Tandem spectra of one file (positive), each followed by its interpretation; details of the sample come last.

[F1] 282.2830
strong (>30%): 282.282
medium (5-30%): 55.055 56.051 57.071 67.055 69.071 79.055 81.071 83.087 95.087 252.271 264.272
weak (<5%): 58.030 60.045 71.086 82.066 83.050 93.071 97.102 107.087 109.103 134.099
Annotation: Precursor loses H2O to 264.272, CH2O to 252.271. By mass alone: 81.071 C6H9+, 79.055 C6H7+, 71.086 C5H11+, 69.071 C5H9+, 67.055 C5H7+, 60.045 C2H6NO+, 58.030 C2H4NO+, 57.071 C4H9+, 56.051 C3H6N+, 55.055 C4H7+. Formula: undetermined. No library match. Retention time: 6.7 min.

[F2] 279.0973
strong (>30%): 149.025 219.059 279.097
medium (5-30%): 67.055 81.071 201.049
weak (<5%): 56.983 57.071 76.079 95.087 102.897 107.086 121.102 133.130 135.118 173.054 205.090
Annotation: Precursor loses C6H6 to 201.049. By mass alone: 121.102 C9H13+, 81.071 C6H9+, 67.055 C5H7+, 57.071 C4H9+. Formula: undetermined. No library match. Retention time: 6.7 min.

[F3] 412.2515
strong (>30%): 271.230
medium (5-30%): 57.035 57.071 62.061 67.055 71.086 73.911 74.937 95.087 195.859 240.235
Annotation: By mass alone: 71.086 C5H11+, 67.055 C5H7+, 62.061 C2H8NO+, 57.071 C4H9+, 57.035 C3H5O+. Candidate ion formulas, none certain: C22H38NO4S+ (score 0.30, explains 64%); C25H34NO4+ (score 0.09, explains 64%). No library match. Retention time: 6.7 min.

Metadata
Sample origin: Mus musculus
MS platform: Q Exactive
Title: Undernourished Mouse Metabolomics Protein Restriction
Keywords: mouse fecal metabolome, undernourished mice
Accession: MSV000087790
